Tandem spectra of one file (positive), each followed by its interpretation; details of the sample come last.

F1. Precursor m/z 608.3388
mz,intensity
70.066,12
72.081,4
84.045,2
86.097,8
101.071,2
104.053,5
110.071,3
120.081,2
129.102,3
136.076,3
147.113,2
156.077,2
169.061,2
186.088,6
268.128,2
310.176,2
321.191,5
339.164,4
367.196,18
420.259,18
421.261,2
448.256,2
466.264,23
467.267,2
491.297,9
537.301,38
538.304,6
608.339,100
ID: Likely formula C26H47N7O8 ([M+Na]+, ion C26H47N7NaO8+). Elutes at 129 s.
Peak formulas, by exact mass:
- 70.066 C4H8N+
- 72.081 C4H10N+
- 84.045 C4H6NO+
- 86.097 C5H12N+
- 101.071 C4H9N2O+
- 110.071 C5H8N3+
- 120.081 C8H10N+
- 136.076 C8H10NO+
- 147.113 C6H15N2O2+
- 156.077 C6H10N3O2+
- 169.061 C7H9N2O3+
- 186.088 C7H12N3O3+
- 608.339 C26H47N7NaO8+ precursor

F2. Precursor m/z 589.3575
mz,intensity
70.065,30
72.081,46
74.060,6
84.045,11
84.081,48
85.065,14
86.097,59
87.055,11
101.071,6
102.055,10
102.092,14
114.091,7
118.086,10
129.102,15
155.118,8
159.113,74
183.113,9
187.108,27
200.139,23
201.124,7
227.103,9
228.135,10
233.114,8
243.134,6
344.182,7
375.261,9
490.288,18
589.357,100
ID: By mass alone: 159.113 C7H15N2O2+, 155.118 C8H15N2O+, 118.086 C5H12NO2+, 114.091 C6H12NO+, 102.092 C5H12NO+, 102.055 C4H8NO2+, 101.071 C4H9N2O+, 87.055 C3H7N2O+, 86.097 C5H12N+, 85.065 C5H9O+, 84.081 C5H10N+, 84.045 C4H6NO+, 74.060 C3H8NO+, 72.081 C4H10N+, 70.065 C4H8N+. Possible markers: 86.097 (leucine or isoleucine immonium), 84.081 (lysine or pipecolate immonium), 70.065 (proline immonium). Formula: undetermined. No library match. Elutes at 132 s.

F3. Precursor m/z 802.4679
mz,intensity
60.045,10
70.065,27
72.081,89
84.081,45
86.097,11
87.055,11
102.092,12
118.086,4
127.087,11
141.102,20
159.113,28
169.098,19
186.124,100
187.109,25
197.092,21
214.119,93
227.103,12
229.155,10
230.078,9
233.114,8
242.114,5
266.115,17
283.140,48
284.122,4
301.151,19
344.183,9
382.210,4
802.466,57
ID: By mass alone: 169.098 C8H13N2O2+, 127.087 C6H11N2O+, 102.092 C5H12NO+, 87.055 C3H7N2O+, 86.097 C5H12N+, 84.081 C5H10N+, 72.081 C4H10N+, 70.065 C4H8N+, 60.045 C2H6NO+. Possible markers: 84.081 (lysine or pipecolate immonium), 70.065 (proline immonium). Formula: undetermined. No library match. Elutes at 132 s.

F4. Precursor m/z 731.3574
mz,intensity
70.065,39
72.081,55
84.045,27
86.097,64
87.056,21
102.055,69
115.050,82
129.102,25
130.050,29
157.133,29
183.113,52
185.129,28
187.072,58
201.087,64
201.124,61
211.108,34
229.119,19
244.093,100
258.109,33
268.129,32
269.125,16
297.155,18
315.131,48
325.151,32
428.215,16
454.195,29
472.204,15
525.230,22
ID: Likely formula C30H50N8O13 ([M+H]+, ion C30H51N8O13+). Elutes at 132 s.
Peak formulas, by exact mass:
- 70.065 C4H8N+
- 72.081 C4H10N+
- 84.045 C4H6NO+
- 86.097 C5H12N+
- 87.056 C3H7N2O+
- 102.055 C4H8NO2+
- 115.050 C4H7N2O2+
- 130.050 C5H8NO3+
- 157.133 C8H17N2O+
- 183.113 C9H15N2O2+
- 185.129 C9H17N2O2+
- 201.087 C8H13N2O4+
- 201.124 C9H17N2O3+
- 211.108 C10H15N2O3+
- 244.093 C9H14N3O5+
- 268.129 C12H18N3O4+
- 269.125 C11H17N4O4+

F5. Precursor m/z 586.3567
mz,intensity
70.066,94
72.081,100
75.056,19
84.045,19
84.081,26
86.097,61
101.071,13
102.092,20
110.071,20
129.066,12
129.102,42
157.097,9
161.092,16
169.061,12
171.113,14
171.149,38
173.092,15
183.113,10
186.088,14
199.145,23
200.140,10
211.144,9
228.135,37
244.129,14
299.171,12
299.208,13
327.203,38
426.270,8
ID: Ion formula probably C26H48N7O8+. A better scan would help confirm this. Elutes at 133 s.
Peak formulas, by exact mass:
- 70.066 C4H8N+
- 72.081 C4H10N+
- 75.056 C2H7N2O+
- 84.045 C4H6NO+
- 84.081 C5H10N+
- 86.097 C5H12N+
- 101.071 C4H9N2O+
- 102.092 C5H12NO+
- 110.071 C5H8N3+
- 129.066 C5H9N2O2+
- 157.097 C7H13N2O2+
- 161.092 C6H13N2O3+
- 169.061 C7H9N2O3+
- 171.113 C8H15N2O2+
- 171.149 C9H19N2O+
- 173.092 C7H13N2O3+
- 183.113 C9H15N2O2+
- 186.088 C7H12N3O3+
- 199.145 C10H19N2O2+
- 200.140 C9H18N3O2+
- 211.144 C11H19N2O2+
- 228.135 C10H18N3O3+
- 244.129 C10H18N3O4+
- 299.208 C14H27N4O3+
- 426.270 C20H36N5O5+

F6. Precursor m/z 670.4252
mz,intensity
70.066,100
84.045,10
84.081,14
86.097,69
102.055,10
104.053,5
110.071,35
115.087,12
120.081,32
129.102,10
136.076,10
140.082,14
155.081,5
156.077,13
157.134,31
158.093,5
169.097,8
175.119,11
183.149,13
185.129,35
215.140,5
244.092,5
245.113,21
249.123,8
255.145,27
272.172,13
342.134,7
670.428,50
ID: Ion formula probably C30H56N9O8+. Elutes at 134 s.
Peak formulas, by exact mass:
- 70.066 C4H8N+
- 84.045 C4H6NO+
- 84.081 C5H10N+
- 86.097 C5H12N+
- 102.055 C4H8NO2+
- 110.071 C5H8N3+
- 115.087 C5H11N2O+
- 120.081 C8H10N+
- 136.076 C8H10NO+
- 140.082 C6H10N3O+
- 155.081 C7H11N2O2+
- 156.077 C6H10N3O2+
- 157.134 C8H17N2O+
- 158.093 C6H12N3O2+
- 169.097 C8H13N2O2+
- 175.119 C6H15N4O2+
- 183.149 C10H19N2O+
- 185.129 C9H17N2O2+
- 215.140 C10H19N2O3+
- 245.113 C10H17N2O5+
- 249.123 C13H17N2O3+
- 272.172 C11H22N5O3+
- 342.134 C19H20NO5+
- 670.428 C30H56N9O8+ precursor

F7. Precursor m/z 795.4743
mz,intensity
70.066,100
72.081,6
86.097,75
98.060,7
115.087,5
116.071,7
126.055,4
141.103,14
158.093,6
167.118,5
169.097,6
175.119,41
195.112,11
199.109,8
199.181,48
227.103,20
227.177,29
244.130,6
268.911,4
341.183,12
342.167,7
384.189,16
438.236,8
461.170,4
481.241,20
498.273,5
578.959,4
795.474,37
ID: Ion formula probably C36H63N10O10+. Another ion of the same compound would help confirm this. Elutes at 135 s.
Peak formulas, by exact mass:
- 70.066 C4H8N+
- 72.081 C4H10N+
- 86.097 C5H12N+
- 98.060 C5H8NO+
- 115.087 C5H11N2O+
- 116.071 C5H10NO2+
- 141.103 C7H13N2O+
- 158.093 C6H12N3O2+
- 167.118 C9H15N2O+
- 169.097 C8H13N2O2+
- 175.119 C6H15N4O2+
- 195.112 C10H15N2O2+
- 199.181 C11H23N2O+
- 227.103 C10H15N2O4+
- 795.474 C36H63N10O10+ precursor

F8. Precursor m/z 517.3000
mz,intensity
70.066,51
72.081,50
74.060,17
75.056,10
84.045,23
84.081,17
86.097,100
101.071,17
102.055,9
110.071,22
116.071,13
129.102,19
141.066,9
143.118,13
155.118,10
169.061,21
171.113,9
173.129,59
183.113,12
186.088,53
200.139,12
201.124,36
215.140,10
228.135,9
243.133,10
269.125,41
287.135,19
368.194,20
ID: Likely formula C22H40N6O8 ([M+H]+, ion C22H41N6O8+). A better scan would help confirm this. Elutes at 135 s.
Peak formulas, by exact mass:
- 70.066 C4H8N+
- 72.081 C4H10N+
- 74.060 C3H8NO+
- 75.056 C2H7N2O+
- 84.045 C4H6NO+
- 84.081 C5H10N+
- 86.097 C5H12N+
- 101.071 C4H9N2O+
- 102.055 C4H8NO2+
- 110.071 C5H8N3+
- 116.071 C5H10NO2+
- 141.066 C6H9N2O2+
- 143.118 C7H15N2O+
- 155.118 C8H15N2O+
- 169.061 C7H9N2O3+
- 171.113 C8H15N2O2+
- 173.129 C8H17N2O2+
- 183.113 C9H15N2O2+
- 186.088 C7H12N3O3+
- 200.139 C9H18N3O2+
- 201.124 C9H17N2O3+
- 215.140 C10H19N2O3+
- 228.135 C10H18N3O3+
- 269.125 C11H17N4O4+
- 287.135 C11H19N4O5+
- 368.194 C16H26N5O5+

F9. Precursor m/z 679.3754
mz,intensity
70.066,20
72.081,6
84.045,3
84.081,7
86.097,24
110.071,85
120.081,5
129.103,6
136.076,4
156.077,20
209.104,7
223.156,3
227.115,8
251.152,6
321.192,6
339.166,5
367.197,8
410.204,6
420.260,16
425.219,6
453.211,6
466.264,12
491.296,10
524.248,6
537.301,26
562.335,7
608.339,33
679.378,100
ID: By mass alone: 156.077 C6H10N3O2+, 136.076 C8H10NO+, 120.081 C8H10N+, 110.071 C5H8N3+, 86.097 C5H12N+, 84.081 C5H10N+, 72.081 C4H10N+, 70.066 C4H8N+. Possible markers: 110.071 (histidine immonium), 86.097 (leucine or isoleucine immonium), 70.066 (proline immonium). Formula: undetermined. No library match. Elutes at 136 s.

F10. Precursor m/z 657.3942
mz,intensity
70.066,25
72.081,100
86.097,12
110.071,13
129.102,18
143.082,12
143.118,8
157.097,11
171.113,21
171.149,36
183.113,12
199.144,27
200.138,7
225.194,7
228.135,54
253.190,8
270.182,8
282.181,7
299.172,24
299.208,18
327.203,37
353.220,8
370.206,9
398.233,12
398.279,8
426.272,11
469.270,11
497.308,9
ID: By mass alone: 171.113 C8H15N2O2+, 157.097 C7H13N2O2+, 143.118 C7H15N2O+, 143.082 C6H11N2O2+, 110.071 C5H8N3+, 86.097 C5H12N+, 72.081 C4H10N+, 70.066 C4H8N+. Possible markers: 70.066 (proline immonium). Formula: undetermined. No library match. Elutes at 136 s.

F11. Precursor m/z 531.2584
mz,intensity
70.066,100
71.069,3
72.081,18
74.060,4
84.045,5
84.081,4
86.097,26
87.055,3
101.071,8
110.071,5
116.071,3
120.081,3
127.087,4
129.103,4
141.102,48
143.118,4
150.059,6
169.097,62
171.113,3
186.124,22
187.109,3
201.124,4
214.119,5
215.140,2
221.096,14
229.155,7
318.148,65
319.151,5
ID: Ion formula probably C22H39N6O7S+. Elutes at 137 s.
Peak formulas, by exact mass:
- 70.066 C4H8N+
- 72.081 C4H10N+
- 84.045 C4H6NO+
- 86.097 C5H12N+
- 101.071 C4H9N2O+
- 110.071 C5H8N3+
- 127.087 C6H11N2O+
- 141.102 C7H13N2O+
- 150.059 C5H12NO2S+
- 169.097 C8H13N2O2+
- 186.124 C8H16N3O2+
- 201.124 C9H17N2O3+
- 214.119 C9H16N3O3+
- 229.155 C11H21N2O3+
Candidates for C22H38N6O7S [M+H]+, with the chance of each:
- CSCCC(NC(=O)C(C)NC(=O)C1CCCN1C(=O)C(NC(=O)C(N)CC(N)=O)C(C)C)C(=O)O (in silico) (17%)
- something else (83%)

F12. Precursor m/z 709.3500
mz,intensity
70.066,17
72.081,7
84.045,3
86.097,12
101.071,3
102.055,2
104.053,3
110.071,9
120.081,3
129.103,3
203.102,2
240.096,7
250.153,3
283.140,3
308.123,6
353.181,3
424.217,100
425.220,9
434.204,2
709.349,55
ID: By mass alone: 110.071 C5H8N3+, 86.097 C5H12N+, 72.081 C4H10N+, 70.066 C4H8N+. Possible markers: 70.066 (proline immonium). Formula: undetermined. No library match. Elutes at 137 s.

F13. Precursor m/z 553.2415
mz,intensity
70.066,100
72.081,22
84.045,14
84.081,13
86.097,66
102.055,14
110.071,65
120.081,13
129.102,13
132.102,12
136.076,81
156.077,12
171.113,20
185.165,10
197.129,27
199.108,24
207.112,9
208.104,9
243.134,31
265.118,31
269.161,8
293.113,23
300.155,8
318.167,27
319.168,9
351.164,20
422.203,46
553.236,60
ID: By mass alone: 171.113 C8H15N2O2+, 136.076 C8H10NO+, 132.102 C6H14NO2+, 120.081 C8H10N+, 110.071 C5H8N3+, 102.055 C4H8NO2+, 86.097 C5H12N+, 84.081 C5H10N+, 84.045 C4H6NO+, 72.081 C4H10N+, 70.066 C4H8N+. Possible markers: 136.076 (tyrosine immonium), 110.071 (histidine immonium), 86.097 (leucine or isoleucine immonium). Formula: undetermined. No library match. Elutes at 138 s.

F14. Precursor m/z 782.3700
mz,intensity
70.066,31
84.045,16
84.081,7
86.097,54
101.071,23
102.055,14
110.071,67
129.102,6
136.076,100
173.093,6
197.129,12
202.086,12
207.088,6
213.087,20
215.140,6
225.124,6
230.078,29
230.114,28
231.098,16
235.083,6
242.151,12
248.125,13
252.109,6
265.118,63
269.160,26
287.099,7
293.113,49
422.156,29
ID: By mass alone: 136.076 C8H10NO+, 110.071 C5H8N3+, 102.055 C4H8NO2+, 101.071 C4H9N2O+, 86.097 C5H12N+, 84.081 C5H10N+, 84.045 C4H6NO+, 70.066 C4H8N+. Possible markers: 136.076 (tyrosine immonium), 110.071 (histidine immonium), 86.097 (leucine or isoleucine immonium). Formula: undetermined. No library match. Elutes at 138 s.

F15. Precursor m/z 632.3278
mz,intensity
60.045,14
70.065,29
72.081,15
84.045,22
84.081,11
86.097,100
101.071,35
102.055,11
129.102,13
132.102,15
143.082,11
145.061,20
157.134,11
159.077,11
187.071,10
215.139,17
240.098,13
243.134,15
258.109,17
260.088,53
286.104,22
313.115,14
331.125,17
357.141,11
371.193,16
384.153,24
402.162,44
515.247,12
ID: Likely formula C26H45N7O11 ([M+H]+, ion C26H46N7O11+). Elutes at 139 s.
Peak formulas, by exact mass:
- 60.045 C2H6NO+
- 70.065 C4H8N+
- 72.081 C4H10N+
- 84.045 C4H6NO+
- 84.081 C5H10N+
- 86.097 C5H12N+
- 101.071 C4H9N2O+
- 102.055 C4H8NO2+
- 132.102 C6H14NO2+
- 143.082 C6H11N2O2+
- 145.061 C5H9N2O3+
- 157.134 C8H17N2O+
- 159.077 C6H11N2O3+
- 187.071 C7H11N2O4+
- 215.139 C10H19N2O3+
- 240.098 C10H14N3O4+
- 243.134 C11H19N2O4+
- 260.088 C9H14N3O6+
- 313.115 C12H17N4O6+
- 384.153 C15H22N5O7+
- 402.162 C15H24N5O8+
- 515.247 C21H35N6O9+

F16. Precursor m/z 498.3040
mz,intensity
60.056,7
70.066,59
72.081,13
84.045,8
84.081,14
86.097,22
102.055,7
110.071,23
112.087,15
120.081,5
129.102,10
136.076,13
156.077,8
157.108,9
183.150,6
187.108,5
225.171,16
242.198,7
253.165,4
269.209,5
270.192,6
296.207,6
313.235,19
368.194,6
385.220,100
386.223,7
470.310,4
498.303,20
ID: By mass alone: 157.108 C6H13N4O+, 136.076 C8H10NO+, 112.087 C5H10N3+, 110.071 C5H8N3+, 102.055 C4H8NO2+, 86.097 C5H12N+, 84.081 C5H10N+, 84.045 C4H6NO+, 72.081 C4H10N+, 70.066 C4H8N+. Possible markers: 110.071 (histidine immonium), 86.097 (leucine or isoleucine immonium), 70.066 (proline immonium). Formula: undetermined. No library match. Elutes at 139 s.

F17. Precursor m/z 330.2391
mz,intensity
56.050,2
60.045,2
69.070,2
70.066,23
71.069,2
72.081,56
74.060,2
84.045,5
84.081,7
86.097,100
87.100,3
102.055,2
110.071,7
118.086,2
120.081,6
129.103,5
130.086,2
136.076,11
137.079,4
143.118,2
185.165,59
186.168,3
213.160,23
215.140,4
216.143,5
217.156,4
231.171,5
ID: Likely formula C16H31N3O4 ([M+H]+, ion C16H32N3O4+). Elutes at 140 s.
Peak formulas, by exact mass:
- 70.066 C4H8N+
- 72.081 C4H10N+
- 84.045 C4H6NO+
- 84.081 C5H10N+
- 86.097 C5H12N+
- 110.071 C5H8N3+
- 120.081 C8H10N+
- 136.076 C8H10NO+
- 185.165 C10H21N2O+
- 213.160 C11H21N2O2+
- 217.156 C10H21N2O3+
- 231.171 C11H23N2O3+ loss of C5H9NO
Candidates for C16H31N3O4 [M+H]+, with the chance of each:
- Leu-Val-Val, CC(C)CC(N)C(=O)NC(C(=O)NC(C(=O)O)C(C)C)C(C)C (11%)
- Ile-Val-Val, CCC(C)C(N)C(=O)NC(C(=O)NC(C(=O)O)C(C)C)C(C)C (5%)
- Val-Ile-Val, CCC(C)C(NC(=O)C(N)C(C)C)C(=O)NC(C(=O)O)C(C)C (5%)
- Val-Leu-Val, CC(C)CC(NC(=O)C(N)C(C)C)C(=O)NC(C(=O)O)C(C)C (3%)
- something else (76%)

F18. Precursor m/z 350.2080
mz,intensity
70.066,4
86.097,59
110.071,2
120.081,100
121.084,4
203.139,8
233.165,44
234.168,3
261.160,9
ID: [M+H]+ of C18H27N3O4; a weak lead is Phe-Ile-Ala, CCC(C)C(NC(=O)C(N)Cc1ccccc1)C(=O)NC(C)C(=O)O or something close to it. Elutes at 141 s.
Peak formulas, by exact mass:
- 86.097 C5H12N+
- 120.081 C8H10N+
- 203.139 C9H19N2O3+
- 233.165 C14H21N2O+
- 261.160 C15H21N2O2+ loss of C3H7NO2
Candidates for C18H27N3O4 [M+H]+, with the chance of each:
- Phe-Ile-Ala, CCC(C)C(NC(=O)C(N)Cc1ccccc1)C(=O)NC(C)C(=O)O (7%)
- Leu-Phe-Ala, CC(C)CC(N)C(=O)NC(Cc1ccccc1)C(=O)NC(C)C(=O)O (6%)
- Ile-Phe-Ala, CCC(C)C(N)C(=O)NC(Cc1ccccc1)C(=O)NC(C)C(=O)O (4%)
- Phe-Ala-Ile, CCC(C)C(NC(=O)C(C)NC(=O)C(N)Cc1ccccc1)C(=O)O (3%)
- something else (80%)

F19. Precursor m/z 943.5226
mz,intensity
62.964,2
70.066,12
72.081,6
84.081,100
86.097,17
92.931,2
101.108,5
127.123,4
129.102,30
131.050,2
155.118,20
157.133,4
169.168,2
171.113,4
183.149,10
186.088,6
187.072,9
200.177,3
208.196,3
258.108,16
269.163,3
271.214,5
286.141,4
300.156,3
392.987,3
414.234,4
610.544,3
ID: By mass alone: 155.118 C8H15N2O+, 86.097 C5H12N+, 84.081 C5H10N+, 72.081 C4H10N+, 70.066 C4H8N+. Possible markers: 86.097 (leucine or isoleucine immonium), 84.081 (lysine or pipecolate immonium). Formula: undetermined. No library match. Elutes at 142 s.

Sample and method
Source: Mus musculus
Acquired on: Q Exactive
Material: jejunum
Extract: methanol-water (1:1)
Method: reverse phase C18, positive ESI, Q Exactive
Title: ABX 3D Mouse Plates 1-16
